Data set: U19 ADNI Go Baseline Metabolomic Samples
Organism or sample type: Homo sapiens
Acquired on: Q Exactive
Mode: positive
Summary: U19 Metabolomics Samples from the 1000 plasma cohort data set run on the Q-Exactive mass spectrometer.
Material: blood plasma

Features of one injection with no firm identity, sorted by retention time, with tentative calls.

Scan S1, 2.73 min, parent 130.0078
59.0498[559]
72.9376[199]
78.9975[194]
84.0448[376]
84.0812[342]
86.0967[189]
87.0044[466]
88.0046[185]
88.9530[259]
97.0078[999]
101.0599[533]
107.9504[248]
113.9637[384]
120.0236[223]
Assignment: Not annotated.

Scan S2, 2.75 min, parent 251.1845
59.0498[999] C3H7O+ loss of C9H20O4
60.0532[37]
61.0564[31]
73.0651[37]
80.9483[109]
117.0910[114] C6H13O2+ loss of C6H14O3
137.8708[35]
142.9570[34]
175.1320[34]
226.0589[36]
239.7373[34]
Assignment: [M+H]+ of C12H26O5; best candidate, uncertain: Tetrapropylene glycol, CC(O)COC(C)COC(C)COC(C)CO. Class: Organooxygen compounds. (p = 0.51).
Candidates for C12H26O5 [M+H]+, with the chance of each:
51% Tetrapropylene glycol, CC(O)COC(C)COC(C)COC(C)CO
7% CC(O)COCC(C)OC(C)COCC(C)O
6% 1-[2-[2-(2-hydroxypropoxy)propoxy]propoxy]propan-2-ol, CC(O)COCC(C)OCC(C)OCC(C)O
4% 3-[3-[3-(3-hydroxypropoxy)propoxy]propoxy]propan-1-ol, OCCCOCCCOCCCOCCCO
32% none of these

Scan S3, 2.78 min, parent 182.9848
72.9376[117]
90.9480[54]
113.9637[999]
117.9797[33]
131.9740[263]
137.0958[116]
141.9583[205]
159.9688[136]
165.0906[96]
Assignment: Reads as inorganic or metal-containing ion. (p = 0.80)
